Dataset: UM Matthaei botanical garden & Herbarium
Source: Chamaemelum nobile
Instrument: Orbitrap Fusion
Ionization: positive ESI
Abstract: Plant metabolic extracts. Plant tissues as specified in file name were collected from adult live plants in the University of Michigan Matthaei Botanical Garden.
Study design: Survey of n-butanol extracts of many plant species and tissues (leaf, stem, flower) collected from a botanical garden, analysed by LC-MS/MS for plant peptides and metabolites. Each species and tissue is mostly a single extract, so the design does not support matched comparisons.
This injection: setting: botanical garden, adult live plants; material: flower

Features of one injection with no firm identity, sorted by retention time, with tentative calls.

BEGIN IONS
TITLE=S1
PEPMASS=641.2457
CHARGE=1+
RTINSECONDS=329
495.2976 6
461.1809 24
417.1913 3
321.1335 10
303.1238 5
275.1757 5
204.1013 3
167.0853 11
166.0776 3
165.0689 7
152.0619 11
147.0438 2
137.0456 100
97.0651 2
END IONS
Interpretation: Ion formula probably C30H41O15+. This ion alone may not settle the call.

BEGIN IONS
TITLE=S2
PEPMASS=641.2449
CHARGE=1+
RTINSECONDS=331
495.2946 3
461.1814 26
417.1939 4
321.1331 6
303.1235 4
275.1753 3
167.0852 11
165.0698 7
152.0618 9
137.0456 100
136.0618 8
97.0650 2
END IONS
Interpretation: Ion formula probably C30H41O15+. This ion alone may not settle the call.

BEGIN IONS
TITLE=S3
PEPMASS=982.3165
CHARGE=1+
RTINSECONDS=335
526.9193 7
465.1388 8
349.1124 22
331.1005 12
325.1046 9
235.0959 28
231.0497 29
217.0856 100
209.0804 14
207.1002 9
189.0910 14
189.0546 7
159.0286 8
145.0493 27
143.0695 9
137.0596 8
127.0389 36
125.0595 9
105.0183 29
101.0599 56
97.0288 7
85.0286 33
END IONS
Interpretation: Ion formula probably C44H56NO24+. This ion alone may not settle the call. (p = 0.67).
Assigned peaks: 85.0286 C4H5O2+; 97.0288 C5H5O2+; 101.0599 C5H9O2+; 105.0183 C3H5O4+; 125.0595 C7H9O2+; 127.0389 C6H7O3+; 137.0596 C8H9O2+; 143.0695 C7H11O3+; 145.0493 C6H9O4+; 159.0286 C6H7O5+; 189.0546 C11H9O3+; 189.0910 C12H13O2+; 209.0804 C11H13O4+; 217.0856 C13H13O3+; 231.0497 C9H11O7+; 235.0959 C13H15O4+; 331.1005 C24H13NO+•; 349.1124 C14H21O10+; 465.1388 C22H25O11+

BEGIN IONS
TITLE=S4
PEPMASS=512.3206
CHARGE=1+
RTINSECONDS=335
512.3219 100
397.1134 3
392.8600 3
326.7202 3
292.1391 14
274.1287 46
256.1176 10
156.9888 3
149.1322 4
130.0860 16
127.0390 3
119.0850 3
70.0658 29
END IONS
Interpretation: Ion formula probably C27H46NO8+. (p = 0.51).
Assigned peaks: 70.0658 C4H8N+; 119.0850 C9H11+; 127.0390 C6H7O3+; 130.0860 C6H12NO2+; 149.1322 C11H17+; 256.1176 C12H18NO5+; 274.1287 C12H20NO6+; 292.1391 C12H22NO7+; 512.3219 C27H46NO8+ (precursor)

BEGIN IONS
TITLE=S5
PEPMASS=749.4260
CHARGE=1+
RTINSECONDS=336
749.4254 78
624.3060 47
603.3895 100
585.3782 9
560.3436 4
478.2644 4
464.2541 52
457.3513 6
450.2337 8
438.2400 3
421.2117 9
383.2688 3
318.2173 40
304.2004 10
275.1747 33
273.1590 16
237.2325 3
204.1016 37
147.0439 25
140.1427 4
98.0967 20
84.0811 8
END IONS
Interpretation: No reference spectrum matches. No confident formula. Low-mass fragments fit 98.0967 C6H12N+, 84.0811 C5H10N+.

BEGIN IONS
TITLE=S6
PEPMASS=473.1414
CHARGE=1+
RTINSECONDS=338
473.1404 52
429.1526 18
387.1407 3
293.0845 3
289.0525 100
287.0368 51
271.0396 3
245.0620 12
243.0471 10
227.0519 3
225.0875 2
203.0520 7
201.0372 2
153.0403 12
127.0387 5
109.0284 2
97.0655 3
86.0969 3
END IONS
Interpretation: Ion C22H26NaO10+, likely [M+Na]+ of C22H26O10; structure open. Likely class: Fatty Acyls. (p = 0.89).
Assigned peaks: 127.0387 C6H7O3+; 153.0403 C4H9O6+; 203.0520 C6H12NaO6+; 243.0471 C8H12NaO7+; 287.0368 C9H12NaO9+; 289.0525 C9H14NaO9+; 429.1526 C21H26NaO8+ (CO2 lost); 473.1404 C22H26NaO10+ (precursor)

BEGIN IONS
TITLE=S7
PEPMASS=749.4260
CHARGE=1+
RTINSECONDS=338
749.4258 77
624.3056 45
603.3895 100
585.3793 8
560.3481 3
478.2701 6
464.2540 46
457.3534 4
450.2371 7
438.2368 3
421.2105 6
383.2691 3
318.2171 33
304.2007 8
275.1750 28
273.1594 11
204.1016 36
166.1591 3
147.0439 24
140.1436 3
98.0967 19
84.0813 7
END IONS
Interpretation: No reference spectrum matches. No confident formula. Low-mass fragments fit 98.0967 C6H12N+, 84.0813 C5H10N+.

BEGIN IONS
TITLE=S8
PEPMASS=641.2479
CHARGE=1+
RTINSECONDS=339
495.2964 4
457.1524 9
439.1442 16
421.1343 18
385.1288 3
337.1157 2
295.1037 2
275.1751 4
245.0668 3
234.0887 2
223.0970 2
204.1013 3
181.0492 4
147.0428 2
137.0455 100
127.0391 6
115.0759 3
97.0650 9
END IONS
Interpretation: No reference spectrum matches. No confident formula. Low-mass fragments fit 127.0391 C6H7O3+, 97.0650 C6H9O+.

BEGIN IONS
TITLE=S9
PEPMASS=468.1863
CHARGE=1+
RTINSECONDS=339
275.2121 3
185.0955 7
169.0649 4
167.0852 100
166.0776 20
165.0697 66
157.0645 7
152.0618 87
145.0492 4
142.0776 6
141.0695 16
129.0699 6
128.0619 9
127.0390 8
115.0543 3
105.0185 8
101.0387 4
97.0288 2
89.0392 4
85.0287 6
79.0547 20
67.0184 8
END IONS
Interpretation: Tentatively CC#CC#CC#CC=CCCC(COC(=O)CC(=O)O)OC1OC(CO)C(O)C(O)C1O or a related isomer (C22H26O10, [M+NH4]+). (p = 0.51).
Assigned peaks: 67.0184 C4H3O+; 79.0547 C6H7+; 85.0287 C4H5O2+; 89.0392 C7H5+; 105.0185 C3H5O4+; 127.0390 C6H7O3+; 129.0699 C10H9+; 141.0695 C11H9+; 145.0492 C6H9O4+; 152.0618 C12H8+•; 157.0645 C11H9O+; 165.0697 C13H9+; 166.0776 C13H10+•; 167.0852 C13H11+; 185.0955 C13H13O+
Chance of each structure for C22H26O10 [M+NH4]+: CC#CC#CC#CC=CCCC(COC(=O)CC(=O)O)OC1OC(CO)C(O)C(O)C1O 18%; not listed 82%

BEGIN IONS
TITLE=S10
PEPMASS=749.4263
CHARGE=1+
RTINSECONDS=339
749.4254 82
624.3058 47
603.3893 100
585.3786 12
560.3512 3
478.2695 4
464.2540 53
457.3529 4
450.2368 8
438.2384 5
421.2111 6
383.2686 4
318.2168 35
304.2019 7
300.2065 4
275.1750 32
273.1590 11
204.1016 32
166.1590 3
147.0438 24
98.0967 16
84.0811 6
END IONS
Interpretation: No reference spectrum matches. No confident formula. Low-mass fragments fit 98.0967 C6H12N+, 84.0811 C5H10N+.

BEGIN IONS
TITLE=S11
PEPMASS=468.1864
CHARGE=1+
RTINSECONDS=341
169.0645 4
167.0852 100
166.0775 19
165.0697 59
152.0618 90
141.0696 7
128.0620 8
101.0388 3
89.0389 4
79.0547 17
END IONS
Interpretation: Tentatively CC#CC#CC#CC=CCCC(COC(=O)CC(=O)O)OC1OC(CO)C(O)C(O)C1O or a related isomer (C22H26O10, [M+NH4]+). (p = 0.51).
Assigned peaks: 79.0547 C6H7+; 89.0389 C7H5+; 141.0696 C11H9+; 152.0618 C12H8+•; 165.0697 C13H9+; 166.0775 C13H10+•; 167.0852 C13H11+
Chance of each structure for C22H26O10 [M+NH4]+: CC#CC#CC#CC=CCCC(COC(=O)CC(=O)O)OC1OC(CO)C(O)C(O)C1O 18%; not listed 82%

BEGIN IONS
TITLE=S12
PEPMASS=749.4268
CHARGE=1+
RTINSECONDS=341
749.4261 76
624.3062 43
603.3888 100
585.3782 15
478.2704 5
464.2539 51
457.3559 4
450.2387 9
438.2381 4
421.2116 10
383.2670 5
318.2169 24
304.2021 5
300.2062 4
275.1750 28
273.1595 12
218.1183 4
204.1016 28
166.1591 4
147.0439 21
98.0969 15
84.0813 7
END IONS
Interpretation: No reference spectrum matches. No confident formula. Low-mass fragments fit 98.0969 C6H12N+, 84.0813 C5H10N+.

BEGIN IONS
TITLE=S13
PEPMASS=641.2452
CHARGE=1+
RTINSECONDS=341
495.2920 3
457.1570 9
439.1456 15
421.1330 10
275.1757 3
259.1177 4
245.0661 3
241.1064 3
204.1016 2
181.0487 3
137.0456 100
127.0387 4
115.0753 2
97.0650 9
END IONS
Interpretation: Ion formula probably C30H41O15+. This ion alone may not settle the call. (p = 0.57).
Assigned peaks: 97.0650 C6H9O+; 127.0387 C6H7O3+; 137.0456 C4H9O5+; 421.1330 C17H25O12+; 439.1456 C17H27O13+; 457.1570 C17H29O14+

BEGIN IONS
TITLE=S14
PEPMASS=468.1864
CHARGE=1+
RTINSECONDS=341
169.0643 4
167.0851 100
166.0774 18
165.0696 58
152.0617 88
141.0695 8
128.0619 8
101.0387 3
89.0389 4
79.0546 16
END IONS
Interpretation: Tentatively CC#CC#CC#CC=CCCC(COC(=O)CC(=O)O)OC1OC(CO)C(O)C(O)C1O or a related isomer (C22H26O10, [M+NH4]+). (p = 0.51).
Assigned peaks: 79.0546 C6H7+; 89.0389 C7H5+; 141.0695 C11H9+; 152.0617 C12H8+•; 165.0696 C13H9+; 166.0774 C13H10+•; 167.0851 C13H11+; 169.0643 C12H9O+
Chance of each structure for C22H26O10 [M+NH4]+: CC#CC#CC#CC=CCCC(COC(=O)CC(=O)O)OC1OC(CO)C(O)C(O)C1O 18%; not listed 82%

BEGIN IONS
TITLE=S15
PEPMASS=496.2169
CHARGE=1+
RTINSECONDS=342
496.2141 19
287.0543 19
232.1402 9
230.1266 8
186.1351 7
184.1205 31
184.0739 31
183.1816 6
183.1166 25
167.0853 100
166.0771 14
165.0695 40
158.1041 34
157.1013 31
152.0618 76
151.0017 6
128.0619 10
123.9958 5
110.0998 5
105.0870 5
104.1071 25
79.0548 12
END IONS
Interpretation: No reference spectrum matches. No confident formula. Low-mass fragments fit 157.1013 C12H13+, 104.1071 C5H14NO+, 79.0548 C6H7+.
